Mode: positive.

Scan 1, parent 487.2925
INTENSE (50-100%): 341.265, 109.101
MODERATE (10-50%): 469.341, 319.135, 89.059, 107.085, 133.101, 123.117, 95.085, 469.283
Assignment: Mass differences fit H2O to 469.283. By mass alone: 109.101 C8H13+, 107.085 C8H11+, 89.059 C4H9O2+. Commonly read as 89.059 (polyethylene glycol unit), though other structures fit. tR 9.6 min.

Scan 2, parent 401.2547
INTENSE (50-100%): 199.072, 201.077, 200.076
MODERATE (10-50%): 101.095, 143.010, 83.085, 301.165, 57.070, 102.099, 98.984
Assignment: By mass alone: 101.095 C6H13O+, 83.085 C6H11+. tR 9.6 min.

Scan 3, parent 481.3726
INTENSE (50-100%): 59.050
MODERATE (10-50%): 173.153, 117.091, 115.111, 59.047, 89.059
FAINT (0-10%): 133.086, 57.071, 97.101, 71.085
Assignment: Ion C25H53O8+, likely [M+H]+ of C25H52O8; structure open. Class: Organooxygen compounds. tR 9.6 min.

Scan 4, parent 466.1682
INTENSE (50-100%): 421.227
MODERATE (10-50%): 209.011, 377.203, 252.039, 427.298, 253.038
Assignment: Tentative composition C21H25N5NaO6+. tR 9.7 min.

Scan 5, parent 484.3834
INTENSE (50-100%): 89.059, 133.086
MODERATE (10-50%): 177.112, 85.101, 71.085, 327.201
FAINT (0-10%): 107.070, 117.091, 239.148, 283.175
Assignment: Tentatively CCCCCCCCCCOCCOCCOCCOCCOCCOCCOCCO or a related isomer (C24H50O8, [M+NH4]+). Class: Organooxygen compounds. tR 9.5 min.
Candidates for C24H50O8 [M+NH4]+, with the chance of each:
  CCCCCCCCCCOCCOCCOCCOCCOCCOCCOCCO (66%)
  none of these (34%)

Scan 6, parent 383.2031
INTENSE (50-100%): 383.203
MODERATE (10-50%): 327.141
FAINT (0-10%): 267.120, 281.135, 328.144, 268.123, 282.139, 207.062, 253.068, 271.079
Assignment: [M+Na]+ of C18H32O7, probably Tributyl citrate, CCCCOC(=O)CC(O)(CC(=O)OCCCC)C(=O)OCCCC. Class: Carboxylic acids and derivatives. tR 9.7 min.
Candidates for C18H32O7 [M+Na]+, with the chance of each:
  Tributyl citrate, CCCCOC(=O)CC(O)(CC(=O)OCCCC)C(=O)OCCCC (86%)
  tris(2-methylpropyl) 2-hydroxypropane-1,2,3-tricarboxylate, CC(C)COC(=O)CC(O)(CC(=O)OCC(C)C)C(=O)OCC(C)C (6%)
  none of these (8%)

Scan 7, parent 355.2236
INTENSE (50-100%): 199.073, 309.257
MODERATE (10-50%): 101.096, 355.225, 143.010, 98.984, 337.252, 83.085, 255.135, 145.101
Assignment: Tentative composition C16H36O6P+. A better scan would help confirm this. tR 9.5 min.

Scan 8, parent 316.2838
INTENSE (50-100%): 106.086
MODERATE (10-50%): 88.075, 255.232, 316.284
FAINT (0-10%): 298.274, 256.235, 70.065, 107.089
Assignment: [M+H]+ of C18H37NO3; probably N,N-bis(2-hydroxyethyl)tetradecanamide, CCCCCCCCCCCCCC(=O)N(CCO)CCO or a near isomer. Class: Fatty Acyls. tR 9.4 min.
Candidates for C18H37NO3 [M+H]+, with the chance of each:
  N,N-bis(2-hydroxyethyl)tetradecanamide, CCCCCCCCCCCCCC(=O)N(CCO)CCO (73%)
  none of these (27%)

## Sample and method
Source given for the study: environmental samples
Acquired on: LTQ Orbitrap Elite
Sample metadata: material: sea spray aerosol on filter
Title: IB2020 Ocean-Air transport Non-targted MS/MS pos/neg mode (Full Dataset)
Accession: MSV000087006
